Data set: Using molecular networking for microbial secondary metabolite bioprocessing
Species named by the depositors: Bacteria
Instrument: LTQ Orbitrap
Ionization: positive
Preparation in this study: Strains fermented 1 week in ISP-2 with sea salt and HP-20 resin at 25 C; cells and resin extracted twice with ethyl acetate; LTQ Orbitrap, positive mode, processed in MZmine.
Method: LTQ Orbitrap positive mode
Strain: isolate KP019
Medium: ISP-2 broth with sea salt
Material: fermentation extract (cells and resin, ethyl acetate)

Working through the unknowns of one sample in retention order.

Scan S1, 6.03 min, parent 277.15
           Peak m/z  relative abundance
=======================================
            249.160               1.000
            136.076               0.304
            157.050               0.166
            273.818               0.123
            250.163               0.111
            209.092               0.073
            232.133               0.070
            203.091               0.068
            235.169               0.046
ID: No confident formula. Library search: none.

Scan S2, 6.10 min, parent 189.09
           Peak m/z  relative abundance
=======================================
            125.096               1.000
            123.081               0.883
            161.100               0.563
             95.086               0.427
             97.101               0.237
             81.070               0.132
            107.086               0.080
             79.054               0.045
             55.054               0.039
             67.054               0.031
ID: Fragments with one fitting formula: 125.096 C8H13O+, 123.081 C8H11O+, 107.086 C8H11+, 97.101 C7H13+, 95.086 C7H11+, 81.070 C6H9+. No confident formula. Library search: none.

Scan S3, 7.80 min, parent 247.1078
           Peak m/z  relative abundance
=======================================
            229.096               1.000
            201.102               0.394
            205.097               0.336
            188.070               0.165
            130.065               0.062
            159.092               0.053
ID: Fragments with one fitting formula: 159.092 C10H11N2+, 130.065 C9H8N+. No confident formula. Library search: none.

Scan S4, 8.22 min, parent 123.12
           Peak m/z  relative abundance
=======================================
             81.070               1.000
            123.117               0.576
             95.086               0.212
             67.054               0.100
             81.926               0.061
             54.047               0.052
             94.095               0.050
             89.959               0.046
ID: No confident formula. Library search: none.

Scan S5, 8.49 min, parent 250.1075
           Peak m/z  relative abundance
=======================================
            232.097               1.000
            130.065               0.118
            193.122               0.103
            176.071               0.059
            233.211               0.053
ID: Fragments with one fitting formula: 130.065 C9H8N+. No confident formula. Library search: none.

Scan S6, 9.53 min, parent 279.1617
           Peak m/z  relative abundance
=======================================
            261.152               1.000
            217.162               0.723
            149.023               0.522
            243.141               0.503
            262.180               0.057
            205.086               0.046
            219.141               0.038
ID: No confident formula. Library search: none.

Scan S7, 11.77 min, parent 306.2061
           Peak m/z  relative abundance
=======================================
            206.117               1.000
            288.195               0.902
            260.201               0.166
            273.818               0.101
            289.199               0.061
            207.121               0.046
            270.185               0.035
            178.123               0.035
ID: No confident formula. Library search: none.

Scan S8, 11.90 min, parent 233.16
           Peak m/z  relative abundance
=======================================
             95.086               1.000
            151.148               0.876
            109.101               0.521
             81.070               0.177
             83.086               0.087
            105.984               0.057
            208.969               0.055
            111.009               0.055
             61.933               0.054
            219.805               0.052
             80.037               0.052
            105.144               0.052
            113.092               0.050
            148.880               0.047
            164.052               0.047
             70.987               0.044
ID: No confident formula. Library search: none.

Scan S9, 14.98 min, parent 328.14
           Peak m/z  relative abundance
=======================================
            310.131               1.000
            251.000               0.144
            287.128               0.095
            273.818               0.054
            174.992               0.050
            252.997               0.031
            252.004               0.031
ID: No confident formula. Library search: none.

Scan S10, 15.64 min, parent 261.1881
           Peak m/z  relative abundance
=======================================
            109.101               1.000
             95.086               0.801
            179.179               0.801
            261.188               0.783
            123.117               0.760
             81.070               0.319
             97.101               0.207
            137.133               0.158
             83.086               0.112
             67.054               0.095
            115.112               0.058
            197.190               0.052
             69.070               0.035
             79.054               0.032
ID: Fragments with one fitting formula: 115.112 C7H15O+, 97.101 C7H13+, 83.086 C6H11+. No confident formula. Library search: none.

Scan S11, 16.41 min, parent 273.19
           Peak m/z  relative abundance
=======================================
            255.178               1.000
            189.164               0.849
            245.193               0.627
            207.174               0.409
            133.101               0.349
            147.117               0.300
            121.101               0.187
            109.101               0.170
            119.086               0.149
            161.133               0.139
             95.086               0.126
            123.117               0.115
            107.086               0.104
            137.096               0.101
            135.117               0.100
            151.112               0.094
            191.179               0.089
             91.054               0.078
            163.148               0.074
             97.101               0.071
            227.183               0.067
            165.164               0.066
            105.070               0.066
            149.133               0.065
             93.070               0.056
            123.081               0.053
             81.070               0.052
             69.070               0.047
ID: Fragments with one fitting formula: 165.164 C12H21+, 123.117 C9H15+, 109.101 C8H13+, 97.101 C7H13+, 95.086 C7H11+, 81.070 C6H9+. No confident formula. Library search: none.

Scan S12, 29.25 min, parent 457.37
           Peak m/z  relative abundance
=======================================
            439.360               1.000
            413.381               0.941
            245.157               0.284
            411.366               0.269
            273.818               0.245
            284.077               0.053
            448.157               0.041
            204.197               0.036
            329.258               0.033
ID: No confident formula. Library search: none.
